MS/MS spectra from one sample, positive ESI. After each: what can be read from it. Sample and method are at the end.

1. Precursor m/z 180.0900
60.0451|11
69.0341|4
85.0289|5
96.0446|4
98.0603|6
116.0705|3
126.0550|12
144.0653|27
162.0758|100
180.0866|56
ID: Low-mass fragments fit 126.0550 C6H8NO2+, 60.0451 C2H6NO+. No confident formula. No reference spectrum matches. Elutes at 89 s.

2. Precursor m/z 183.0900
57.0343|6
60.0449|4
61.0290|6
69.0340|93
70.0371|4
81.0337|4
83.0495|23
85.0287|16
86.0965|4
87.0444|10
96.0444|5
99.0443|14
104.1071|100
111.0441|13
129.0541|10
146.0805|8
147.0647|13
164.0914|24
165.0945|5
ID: Low-mass fragments fit 111.0441 C6H7O2+, 104.1071 C5H14NO+, 61.0290 C2H5O2+. No confident formula. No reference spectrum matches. Elutes at 89 s.

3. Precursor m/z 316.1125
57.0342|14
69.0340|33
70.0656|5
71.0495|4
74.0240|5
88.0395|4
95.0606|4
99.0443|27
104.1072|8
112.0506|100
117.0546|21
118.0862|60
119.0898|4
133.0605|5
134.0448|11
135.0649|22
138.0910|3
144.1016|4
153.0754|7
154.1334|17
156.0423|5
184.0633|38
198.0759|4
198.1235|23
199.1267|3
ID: Formula candidates: C12H18N3O7+ (score 0.84, explains 100%). Top candidate: [M+H]+ of C12H17N3O7. Assuming C12H18N3O7+: fragments: 198.1235 C9H16N3O2+, 198.0759 C9H12NO4+, 154.1334 C8H16N3+, 153.0754 C5H13O5+, 144.1016 C7H14NO2+, 135.0649 C5H11O4+, 134.0448 C4H8NO4+, 133.0605 C4H9N2O3+, 118.0862 C5H12NO2+, 117.0546 C5H9O3+, 112.0506 C4H6N3O+, 104.1072 C5H14NO+, 99.0443 C5H7O2+, 95.0606 C5H7N2+, 88.0395 C3H6NO2+, 74.0240 C2H4NO2+, 71.0495 C4H7O+, 70.0656 C4H8N+, 69.0340 C4H5O+, 57.0342 C3H5O+. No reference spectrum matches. Elutes at 90 s.

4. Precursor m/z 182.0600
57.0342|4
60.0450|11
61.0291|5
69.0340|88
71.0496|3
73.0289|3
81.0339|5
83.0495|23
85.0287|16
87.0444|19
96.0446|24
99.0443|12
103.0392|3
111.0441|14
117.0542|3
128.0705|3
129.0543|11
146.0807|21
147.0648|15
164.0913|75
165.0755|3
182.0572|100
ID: Low-mass fragments fit 87.0444 C4H7O2+, 81.0339 C5H5O+, 61.0291 C2H5O2+, 60.0450 C2H6NO+. No confident formula. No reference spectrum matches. Elutes at 91 s.

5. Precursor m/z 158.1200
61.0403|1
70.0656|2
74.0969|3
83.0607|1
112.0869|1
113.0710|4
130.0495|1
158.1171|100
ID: Low-mass fragments fit 74.0969 C4H12N+, 70.0656 C4H8N+. No confident formula. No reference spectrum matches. Elutes at 93 s.

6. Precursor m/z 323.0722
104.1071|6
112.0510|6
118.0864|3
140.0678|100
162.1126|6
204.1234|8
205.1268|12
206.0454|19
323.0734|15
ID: Low-mass fragments fit 104.1071 C5H14NO+. No confident formula. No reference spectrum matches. Elutes at 94 s.

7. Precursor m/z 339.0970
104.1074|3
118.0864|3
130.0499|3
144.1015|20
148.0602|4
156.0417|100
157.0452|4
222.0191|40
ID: Formula candidates: C18H15N2O5+ (score 0.45, explains 90%). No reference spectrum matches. Elutes at 95 s.

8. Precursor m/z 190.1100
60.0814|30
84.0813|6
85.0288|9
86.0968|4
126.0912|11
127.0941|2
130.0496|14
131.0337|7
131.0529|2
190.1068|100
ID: Low-mass fragments fit 86.0968 C5H12N+, 84.0813 C5H10N+, 60.0814 C3H10N+. No confident formula. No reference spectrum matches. Elutes at 96 s.

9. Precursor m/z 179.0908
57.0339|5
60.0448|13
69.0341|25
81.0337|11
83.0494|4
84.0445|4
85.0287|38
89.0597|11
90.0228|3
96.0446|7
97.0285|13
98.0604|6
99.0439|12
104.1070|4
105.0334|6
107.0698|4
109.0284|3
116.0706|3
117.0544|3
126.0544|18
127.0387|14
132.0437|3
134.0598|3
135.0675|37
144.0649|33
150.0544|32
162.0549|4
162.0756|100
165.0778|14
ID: C7H15O5+; most likely C7H14O5 as [M+H]+. No structure assigned. Much of the strong signal is not assigned to this ion. Elutes at 98 s.

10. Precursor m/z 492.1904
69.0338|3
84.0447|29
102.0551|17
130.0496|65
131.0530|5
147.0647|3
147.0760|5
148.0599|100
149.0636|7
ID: Best ion formula, uncertain: C17H34NO15+. Another ion of the same compound would help confirm this. (p = 0.82). Elutes at 98 s.
Assigned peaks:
- m/z 84.0447 C4H6NO+
- m/z 102.0551 C4H8NO2+
- m/z 130.0496 C5H8NO3+
- m/z 148.0599 C5H10NO4+

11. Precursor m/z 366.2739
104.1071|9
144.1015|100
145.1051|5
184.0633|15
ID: Formula candidates: C20H36N3O3+ (score 0.82, explains 74%). Top candidate: [M+H]+ of C20H35N3O3. Assuming C20H36N3O3+: peaks explained: 144.1015 C7H14NO2+, 104.1071 C5H14NO+. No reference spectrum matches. Elutes at 100 s.

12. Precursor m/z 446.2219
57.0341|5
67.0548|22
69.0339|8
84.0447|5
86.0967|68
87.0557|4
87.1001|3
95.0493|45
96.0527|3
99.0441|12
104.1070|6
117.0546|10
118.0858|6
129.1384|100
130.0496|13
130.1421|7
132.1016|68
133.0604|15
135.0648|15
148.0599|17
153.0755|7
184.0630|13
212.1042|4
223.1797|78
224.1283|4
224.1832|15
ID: Low-mass fragments fit 130.0496 C5H8NO3+, 129.1384 C7H17N2+, 118.0858 C5H12NO2+, 117.0546 C5H9O3+, 104.1070 C5H14NO+, 99.0441 C5H7O2+, 95.0493 C6H7O+, 86.0967 C5H12N+, 84.0447 C4H6NO+, 69.0339 C4H5O+, 67.0548 C5H7+, 57.0341 C3H5O+. No confident formula. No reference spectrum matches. Elutes at 101 s.

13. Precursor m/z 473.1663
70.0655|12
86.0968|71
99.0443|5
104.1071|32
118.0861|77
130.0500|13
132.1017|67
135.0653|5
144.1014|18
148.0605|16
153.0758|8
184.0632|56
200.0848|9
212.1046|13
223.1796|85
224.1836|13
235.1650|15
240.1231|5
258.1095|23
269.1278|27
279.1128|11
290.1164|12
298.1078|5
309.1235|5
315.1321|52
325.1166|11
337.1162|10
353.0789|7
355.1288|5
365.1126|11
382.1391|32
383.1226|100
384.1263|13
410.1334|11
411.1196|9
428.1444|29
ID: Low-mass fragments fit 130.0500 C5H8NO3+, 118.0861 C5H12NO2+, 104.1071 C5H14NO+, 99.0443 C5H7O2+, 86.0968 C5H12N+, 70.0655 C4H8N+. No confident formula. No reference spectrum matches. Elutes at 101 s.

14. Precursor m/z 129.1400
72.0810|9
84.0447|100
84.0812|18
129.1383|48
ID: C7H17N2+; most likely C7H16N2 as [M+H]+. No structure assigned. Much of the strong signal is not assigned to this ion. Elutes at 101 s.

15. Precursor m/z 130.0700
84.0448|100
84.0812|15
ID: Low-mass fragments fit 84.0812 C5H10N+. No confident formula. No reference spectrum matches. Elutes at 103 s.

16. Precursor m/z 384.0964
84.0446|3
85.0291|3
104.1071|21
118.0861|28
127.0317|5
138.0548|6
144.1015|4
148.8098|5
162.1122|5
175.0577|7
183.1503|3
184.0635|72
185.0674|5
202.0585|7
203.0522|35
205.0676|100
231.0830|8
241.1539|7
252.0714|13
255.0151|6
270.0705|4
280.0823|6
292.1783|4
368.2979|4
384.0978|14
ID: Low-mass fragments fit 138.0548 C7H8NO2+, 118.0861 C5H12NO2+, 104.1071 C5H14NO+. No confident formula. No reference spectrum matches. Elutes at 106 s.

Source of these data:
The study covers: Bacteria, Fungi
Acquired on: Q Exactive Plus
Study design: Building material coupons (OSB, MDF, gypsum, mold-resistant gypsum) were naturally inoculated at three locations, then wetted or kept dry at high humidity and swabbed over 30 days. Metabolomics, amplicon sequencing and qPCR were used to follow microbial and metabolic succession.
Material: building material coupon swab
Setting: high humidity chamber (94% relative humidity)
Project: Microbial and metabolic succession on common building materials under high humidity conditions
Keywords: metabolomics, built environment
